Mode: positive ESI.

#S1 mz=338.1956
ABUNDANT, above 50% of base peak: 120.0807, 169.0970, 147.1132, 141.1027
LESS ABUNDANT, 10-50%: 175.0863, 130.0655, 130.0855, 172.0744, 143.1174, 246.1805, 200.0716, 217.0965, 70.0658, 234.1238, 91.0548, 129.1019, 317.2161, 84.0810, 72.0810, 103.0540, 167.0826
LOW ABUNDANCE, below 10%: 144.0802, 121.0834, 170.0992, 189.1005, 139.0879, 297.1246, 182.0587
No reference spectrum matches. No formula scored well. Low-mass fragments fit 147.1132 C6H15N2O2+, 141.1027 C7H13N2O+, 120.0807 C8H10N+. Commonly read as 120.0807 (phenylalanine immonium), though other structures fit. tR 2.9 min.

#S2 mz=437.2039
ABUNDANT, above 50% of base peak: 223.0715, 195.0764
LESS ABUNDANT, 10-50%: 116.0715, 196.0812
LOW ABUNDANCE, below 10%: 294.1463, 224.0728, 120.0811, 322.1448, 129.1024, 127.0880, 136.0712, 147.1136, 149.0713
Best ion formula, uncertain: C20H29N4O7+. Confidence 0.58. tR 2.8 min.

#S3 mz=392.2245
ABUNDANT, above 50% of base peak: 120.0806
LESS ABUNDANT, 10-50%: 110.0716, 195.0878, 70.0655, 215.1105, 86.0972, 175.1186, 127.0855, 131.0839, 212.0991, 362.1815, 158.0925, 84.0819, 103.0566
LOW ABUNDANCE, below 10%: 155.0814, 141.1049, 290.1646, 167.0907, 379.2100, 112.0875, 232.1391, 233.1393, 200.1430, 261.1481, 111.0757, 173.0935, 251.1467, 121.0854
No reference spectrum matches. No formula scored well. Low-mass fragments fit 120.0806 C8H10N+, 110.0716 C5H8N3+, 70.0655 C4H8N+. Commonly read as 120.0806 (phenylalanine immonium), 110.0716 (histidine immonium), 70.0655 (proline immonium), though other structures fit. tR 3.4 min.

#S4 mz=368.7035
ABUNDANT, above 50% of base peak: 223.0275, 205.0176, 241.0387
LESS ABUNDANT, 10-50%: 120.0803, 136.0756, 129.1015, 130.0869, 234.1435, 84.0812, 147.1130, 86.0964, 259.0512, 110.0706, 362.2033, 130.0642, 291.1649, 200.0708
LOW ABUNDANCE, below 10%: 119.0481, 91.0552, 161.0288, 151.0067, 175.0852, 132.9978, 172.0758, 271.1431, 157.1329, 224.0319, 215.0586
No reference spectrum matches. No formula scored well. Low-mass fragments fit 136.0756 C8H10NO+, 130.0869 C6H12NO2+, 120.0803 C8H10N+. Commonly read as 136.0756 (tyrosine immonium), 120.0803 (phenylalanine immonium), though other structures fit. tR 2.8 min.

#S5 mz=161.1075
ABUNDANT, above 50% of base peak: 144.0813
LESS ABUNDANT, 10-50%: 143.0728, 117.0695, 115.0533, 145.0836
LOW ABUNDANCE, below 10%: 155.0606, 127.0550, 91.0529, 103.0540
[M+H]+ of C10H12N2, probably Tryptamine, NCCc1c[nH]c2ccccc12. Class: Indoles and derivatives. Confidence 0.83. tR 1.5 min.
Possible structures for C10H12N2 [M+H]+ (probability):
Tryptamine, NCCc1c[nH]c2ccccc12, p=83%
not listed, p=17%

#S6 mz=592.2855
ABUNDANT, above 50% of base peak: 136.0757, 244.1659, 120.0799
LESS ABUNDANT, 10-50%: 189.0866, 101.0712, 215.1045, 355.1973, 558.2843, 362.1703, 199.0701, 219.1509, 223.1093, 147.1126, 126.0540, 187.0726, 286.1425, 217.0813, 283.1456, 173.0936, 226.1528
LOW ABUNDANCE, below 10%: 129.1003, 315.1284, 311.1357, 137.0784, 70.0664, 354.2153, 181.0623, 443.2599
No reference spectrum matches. No formula scored well. Low-mass fragments fit 147.1126 C6H15N2O2+, 136.0757 C8H10NO+, 101.0712 C4H9N2O+. Commonly read as 136.0757 (tyrosine immonium), though other structures fit. tR 3.1 min.

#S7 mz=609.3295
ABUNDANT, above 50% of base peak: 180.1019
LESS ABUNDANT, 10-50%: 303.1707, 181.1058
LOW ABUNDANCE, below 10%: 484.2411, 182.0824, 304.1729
C33H45N4O7+; most likely C33H44N4O7 as [M+H]+. No structure assigned. Class: Tetrapyrroles and derivatives. Confidence 0.87. tR 4.6 min.
Possible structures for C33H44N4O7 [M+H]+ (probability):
CCC1=C(C)C(Cc2[nH]c(Cc3[nH]c(CC4NC(=O)C(C)=C4CCO)c(C)c3CCC(=O)O)c(CCC(=O)O)c2C)NC1=O, p=30%
CC=C1C(=O)NC(Cc2[nH]c(Cc3[nH]c(=CC4NC(=O)C(C)C4CC)c(=CO)c3CCC(=O)O)c(CCC(=O)O)c2C)C1C, p=4%
CCC1C(=O)NC(Cc2[nH]c(Cc3[nH]c(C=C4NC(=O)C(C)C4CC)c(C)c3CCC(=O)O)c(CCC(=O)O)c2C)C1=CO, p=4%
not listed, p=62%

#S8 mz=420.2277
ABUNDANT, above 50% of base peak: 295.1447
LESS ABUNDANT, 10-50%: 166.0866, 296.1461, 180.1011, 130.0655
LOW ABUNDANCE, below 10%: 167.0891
Best ion formula, uncertain: C25H30N3O3+. Confidence 0.61. tR 5.1 min.

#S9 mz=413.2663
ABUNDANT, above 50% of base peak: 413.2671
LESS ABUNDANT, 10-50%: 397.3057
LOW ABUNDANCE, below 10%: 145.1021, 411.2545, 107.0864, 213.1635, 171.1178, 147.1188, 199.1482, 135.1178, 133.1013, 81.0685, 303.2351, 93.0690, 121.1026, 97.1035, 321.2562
C24H38NaO4+; most likely C24H38O4 as [M+Na]+. No structure assigned. Class: Steroids and steroid derivatives. Confidence 0.71. tR 5.5 min.
Possible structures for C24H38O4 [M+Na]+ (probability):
Apocholic acid, CC(CCC(=O)O)C1CCC2=C3CCC4CC(O)CCC4(C)C3CC(O)C21C, p=32%
3alpha,12beta-Dihydroxy-5beta-chol-6-en-24-oic Acid, CC(CCC(=O)O)C1CCC2C3C=CC4CC(O)CCC4(C)C3CC(O)C12C, p=3%
not listed, p=65%

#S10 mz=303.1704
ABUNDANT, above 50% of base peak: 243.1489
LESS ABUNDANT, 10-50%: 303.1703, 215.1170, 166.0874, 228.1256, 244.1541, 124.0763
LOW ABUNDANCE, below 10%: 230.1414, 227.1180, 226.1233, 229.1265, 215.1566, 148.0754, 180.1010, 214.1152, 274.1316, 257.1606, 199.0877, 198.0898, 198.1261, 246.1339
[M+H]+ of C17H22N2O3; a weak lead is CCC1=C(C)C(=O)NC1=Cc1[nH]c(C)c(CCC(=O)O)c1C or something close to it. Class: Tetrapyrroles and derivatives. Confidence 0.51. tR 4.9 min.
Possible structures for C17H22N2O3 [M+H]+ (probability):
CCC1=C(C)C(=O)NC1=Cc1[nH]c(C)c(CCC(=O)O)c1C, p=20%
CCC1=C(CC)C(=Cc2[nH]cc(CCC(=O)O)c2C)NC1=O, p=4%
CCC1=C(C)C(=O)NC1=Cc1cc(C)c(CCCC(=O)O)[nH]1, p=3%
not listed, p=73%

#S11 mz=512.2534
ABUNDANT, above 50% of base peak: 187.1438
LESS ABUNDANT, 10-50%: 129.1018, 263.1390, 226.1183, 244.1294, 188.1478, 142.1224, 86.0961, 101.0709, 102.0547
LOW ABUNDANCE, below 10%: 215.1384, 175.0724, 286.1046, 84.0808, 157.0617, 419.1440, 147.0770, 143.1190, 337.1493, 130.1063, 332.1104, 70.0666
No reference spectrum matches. No formula scored well. Low-mass fragments fit 102.0547 C4H8NO2+, 101.0709 C4H9N2O+, 86.0961 C5H12N+. tR 3.0 min.

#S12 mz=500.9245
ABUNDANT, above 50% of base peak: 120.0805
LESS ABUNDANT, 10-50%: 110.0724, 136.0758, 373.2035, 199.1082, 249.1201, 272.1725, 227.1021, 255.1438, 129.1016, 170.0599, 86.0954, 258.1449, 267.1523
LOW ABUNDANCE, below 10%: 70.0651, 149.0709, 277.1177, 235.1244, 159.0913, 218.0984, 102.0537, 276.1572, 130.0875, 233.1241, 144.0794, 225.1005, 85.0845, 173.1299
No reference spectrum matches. No formula scored well. Low-mass fragments fit 136.0758 C8H10NO+, 120.0805 C8H10N+, 70.0651 C4H8N+. Commonly read as 136.0758 (tyrosine immonium), 120.0805 (phenylalanine immonium), though other structures fit. tR 3.5 min.

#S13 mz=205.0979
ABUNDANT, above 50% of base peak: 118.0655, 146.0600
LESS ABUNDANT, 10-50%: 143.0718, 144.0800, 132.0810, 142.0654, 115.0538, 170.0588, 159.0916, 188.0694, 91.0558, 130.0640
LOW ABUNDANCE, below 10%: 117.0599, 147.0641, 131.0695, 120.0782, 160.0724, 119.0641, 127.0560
Best ion formula, uncertain: C11H13N2O2+. A better scan would help confirm this. Confidence 0.79. tR 1.2 min.
Possible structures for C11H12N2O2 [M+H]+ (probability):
Tryptophan, NC(Cc1c[nH]c2ccccc12)C(=O)O, p=16%
not listed, p=84%

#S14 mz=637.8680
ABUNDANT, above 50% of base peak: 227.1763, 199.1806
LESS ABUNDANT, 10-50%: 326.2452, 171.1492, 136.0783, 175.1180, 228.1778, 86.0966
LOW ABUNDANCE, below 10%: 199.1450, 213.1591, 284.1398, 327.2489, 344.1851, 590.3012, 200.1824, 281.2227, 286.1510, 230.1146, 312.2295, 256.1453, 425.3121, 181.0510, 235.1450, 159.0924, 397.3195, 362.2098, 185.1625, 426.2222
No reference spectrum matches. No formula scored well. Low-mass fragments fit 171.1492 C9H19N2O+, 159.0924 C10H11N2+, 86.0966 C5H12N+. tR 3.9 min.

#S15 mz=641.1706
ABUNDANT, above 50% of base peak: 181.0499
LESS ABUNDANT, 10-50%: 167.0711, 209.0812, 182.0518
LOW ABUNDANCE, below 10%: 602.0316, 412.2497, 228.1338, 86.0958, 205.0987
Best ion formula, uncertain: C28H33O17+. Confidence 0.67. tR 3.9 min.

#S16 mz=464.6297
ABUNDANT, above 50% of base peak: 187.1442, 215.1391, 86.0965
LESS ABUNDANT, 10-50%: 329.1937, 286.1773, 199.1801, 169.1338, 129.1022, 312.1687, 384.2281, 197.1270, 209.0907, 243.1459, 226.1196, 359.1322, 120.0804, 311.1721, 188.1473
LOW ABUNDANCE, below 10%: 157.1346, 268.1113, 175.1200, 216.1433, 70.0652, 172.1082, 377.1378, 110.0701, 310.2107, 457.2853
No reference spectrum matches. No formula scored well. Low-mass fragments fit 169.1338 C9H17N2O+, 129.1022 C6H13N2O+, 86.0965 C5H12N+. Commonly read as 86.0965 (leucine or isoleucine immonium), though other structures fit. tR 3.6 min.

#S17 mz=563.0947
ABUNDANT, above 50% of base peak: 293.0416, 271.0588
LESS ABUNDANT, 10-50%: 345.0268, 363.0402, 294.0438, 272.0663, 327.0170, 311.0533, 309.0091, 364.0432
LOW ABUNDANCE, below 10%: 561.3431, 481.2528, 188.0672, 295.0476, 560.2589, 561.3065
The ion is C30H20NaO10+. tR 4.5 min.

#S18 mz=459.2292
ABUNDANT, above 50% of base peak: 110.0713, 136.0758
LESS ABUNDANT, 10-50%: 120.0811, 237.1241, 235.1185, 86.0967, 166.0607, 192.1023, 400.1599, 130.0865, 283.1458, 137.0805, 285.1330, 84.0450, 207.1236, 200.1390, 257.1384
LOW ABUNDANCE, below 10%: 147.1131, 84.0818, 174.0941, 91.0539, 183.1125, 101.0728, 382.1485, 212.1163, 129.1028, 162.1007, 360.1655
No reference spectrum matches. No formula scored well. Low-mass fragments fit 136.0758 C8H10NO+, 120.0811 C8H10N+, 110.0713 C5H8N3+. Commonly read as 136.0758 (tyrosine immonium), 120.0811 (phenylalanine immonium), 110.0713 (histidine immonium), though other structures fit. tR 3.5 min.

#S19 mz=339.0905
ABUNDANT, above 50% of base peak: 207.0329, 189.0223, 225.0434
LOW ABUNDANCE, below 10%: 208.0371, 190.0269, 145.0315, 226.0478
Reads as siloxane background ion. Confidence 0.95. tR 4.1 min.

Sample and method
Species: Acinonyx jubatus
MS platform: maXis
Material: feces
Health: healthy
Data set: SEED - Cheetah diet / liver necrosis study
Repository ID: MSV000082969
